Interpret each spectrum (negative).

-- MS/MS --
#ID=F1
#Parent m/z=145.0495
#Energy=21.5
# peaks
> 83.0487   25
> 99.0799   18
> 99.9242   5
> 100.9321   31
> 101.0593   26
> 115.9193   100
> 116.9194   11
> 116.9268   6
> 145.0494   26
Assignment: Reads as inorganic or metal-containing ion. A better scan would help confirm this. The spectrum may be mixed. RT 33.9 min.

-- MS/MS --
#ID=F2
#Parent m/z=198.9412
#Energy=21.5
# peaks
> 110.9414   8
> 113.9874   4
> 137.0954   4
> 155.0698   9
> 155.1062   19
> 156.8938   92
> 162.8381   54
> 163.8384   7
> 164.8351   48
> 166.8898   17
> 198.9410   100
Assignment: Reads as inorganic or metal-containing ion. RT 33.9 min.

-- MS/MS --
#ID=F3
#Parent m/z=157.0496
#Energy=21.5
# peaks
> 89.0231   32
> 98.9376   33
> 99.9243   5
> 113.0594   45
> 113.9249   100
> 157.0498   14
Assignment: Reads as inorganic or metal-containing ion. A better scan would help confirm this. The spectrum may be mixed. RT 33.8 min.

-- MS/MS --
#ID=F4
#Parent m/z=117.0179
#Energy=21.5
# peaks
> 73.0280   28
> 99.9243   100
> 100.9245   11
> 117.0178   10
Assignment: Reads as inorganic or metal-containing ion. The spectrum may be mixed. RT 33.8 min.

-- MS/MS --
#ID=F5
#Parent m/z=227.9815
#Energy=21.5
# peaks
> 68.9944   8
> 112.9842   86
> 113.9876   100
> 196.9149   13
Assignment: Reads as inorganic or metal-containing ion. RT 33.8 min.

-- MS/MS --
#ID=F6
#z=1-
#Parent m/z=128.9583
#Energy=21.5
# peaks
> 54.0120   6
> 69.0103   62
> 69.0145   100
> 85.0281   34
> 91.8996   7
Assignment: Reads as inorganic or metal-containing ion. A better scan would help confirm this. The spectrum may be mixed. RT 33.8 min.

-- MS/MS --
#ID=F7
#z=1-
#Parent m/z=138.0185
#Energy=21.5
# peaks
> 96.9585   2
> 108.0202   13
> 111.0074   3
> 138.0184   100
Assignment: Reads as inorganic or metal-containing ion. A better scan would help confirm this. RT 33.8 min.

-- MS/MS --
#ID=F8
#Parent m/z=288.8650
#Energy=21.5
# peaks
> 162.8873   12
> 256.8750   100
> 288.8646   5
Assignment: Reads as inorganic or metal-containing ion. A better scan would help confirm this. RT 33.9 min.

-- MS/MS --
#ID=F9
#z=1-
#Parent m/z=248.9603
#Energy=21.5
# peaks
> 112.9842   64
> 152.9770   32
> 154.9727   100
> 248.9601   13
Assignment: Reads as inorganic or metal-containing ion. RT 33.8 min.

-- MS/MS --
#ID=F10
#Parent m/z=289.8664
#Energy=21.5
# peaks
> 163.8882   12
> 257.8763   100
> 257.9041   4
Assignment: Reads as inorganic or metal-containing ion. A better scan would help confirm this. RT 33.9 min.

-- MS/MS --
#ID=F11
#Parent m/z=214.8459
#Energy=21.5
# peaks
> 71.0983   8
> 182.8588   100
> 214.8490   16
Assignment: Reads as inorganic or metal-containing ion. A better scan would help confirm this. The spectrum may be mixed. RT 33.8 min.

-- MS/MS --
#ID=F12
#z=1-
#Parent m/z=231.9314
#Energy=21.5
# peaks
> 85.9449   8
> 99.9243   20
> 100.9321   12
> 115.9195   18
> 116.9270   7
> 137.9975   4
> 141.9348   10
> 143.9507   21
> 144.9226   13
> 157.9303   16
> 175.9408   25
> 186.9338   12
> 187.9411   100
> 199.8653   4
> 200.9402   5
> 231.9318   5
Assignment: Reads as inorganic or metal-containing ion. RT 33.9 min.

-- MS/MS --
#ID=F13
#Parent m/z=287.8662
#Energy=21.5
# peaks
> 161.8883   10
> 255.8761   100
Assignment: Reads as inorganic or metal-containing ion. A better scan would help confirm this. RT 33.9 min.

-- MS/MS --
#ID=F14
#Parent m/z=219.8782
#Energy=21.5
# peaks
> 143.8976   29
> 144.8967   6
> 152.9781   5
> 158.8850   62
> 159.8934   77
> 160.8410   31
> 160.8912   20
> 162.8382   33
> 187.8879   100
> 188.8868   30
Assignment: Reads as inorganic or metal-containing ion. RT 33.8 min.

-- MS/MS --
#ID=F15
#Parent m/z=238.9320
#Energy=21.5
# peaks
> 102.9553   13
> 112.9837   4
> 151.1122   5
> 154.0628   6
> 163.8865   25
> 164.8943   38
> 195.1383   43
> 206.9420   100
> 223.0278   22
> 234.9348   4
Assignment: Reads as inorganic or metal-containing ion. The spectrum may be mixed. RT 33.8 min.

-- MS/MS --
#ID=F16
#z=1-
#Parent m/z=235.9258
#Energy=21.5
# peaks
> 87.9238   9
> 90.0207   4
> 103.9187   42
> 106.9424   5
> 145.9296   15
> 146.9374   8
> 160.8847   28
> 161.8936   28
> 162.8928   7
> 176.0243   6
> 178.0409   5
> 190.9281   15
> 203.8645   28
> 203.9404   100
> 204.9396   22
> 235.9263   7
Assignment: Reads as inorganic or metal-containing ion. RT 33.8 min.

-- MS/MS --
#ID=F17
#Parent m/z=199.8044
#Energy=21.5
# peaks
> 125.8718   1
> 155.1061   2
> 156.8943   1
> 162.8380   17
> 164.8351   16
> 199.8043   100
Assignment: Reads as inorganic or metal-containing ion. A better scan would help confirm this. RT 33.8 min.

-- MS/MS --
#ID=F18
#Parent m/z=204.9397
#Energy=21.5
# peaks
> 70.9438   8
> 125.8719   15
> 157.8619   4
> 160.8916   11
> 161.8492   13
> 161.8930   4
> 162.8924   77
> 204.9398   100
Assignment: Reads as inorganic or metal-containing ion. RT 33.9 min.

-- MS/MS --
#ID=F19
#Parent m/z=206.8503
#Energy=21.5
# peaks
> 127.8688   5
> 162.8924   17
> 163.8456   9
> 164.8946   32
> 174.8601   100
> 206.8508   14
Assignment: Reads as inorganic or metal-containing ion. The spectrum may be mixed. RT 33.9 min.

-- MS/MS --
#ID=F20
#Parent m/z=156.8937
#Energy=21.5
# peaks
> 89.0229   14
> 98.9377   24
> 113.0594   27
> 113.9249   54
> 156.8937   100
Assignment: Reads as inorganic or metal-containing ion. The spectrum may be mixed. RT 33.8 min.

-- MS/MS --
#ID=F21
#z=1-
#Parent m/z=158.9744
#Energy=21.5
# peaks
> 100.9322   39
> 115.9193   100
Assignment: Reads as inorganic or metal-containing ion. RT 33.8 min.

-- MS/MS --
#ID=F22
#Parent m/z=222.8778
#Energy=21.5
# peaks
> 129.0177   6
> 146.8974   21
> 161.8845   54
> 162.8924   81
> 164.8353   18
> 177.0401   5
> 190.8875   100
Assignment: Reads as inorganic or metal-containing ion. RT 33.8 min.

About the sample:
Source: Solanum lycopersicum
Acquired on: Thermo Q Exactive Plus Orbitrap
Sample metadata: method: C30 reversed phase, negative mode; extract: isopropanol/chloroform/methanol lipid extraction; strain: Moneymaker; material: roots; treatment: hypoxia (48 h waterlogging)
Project: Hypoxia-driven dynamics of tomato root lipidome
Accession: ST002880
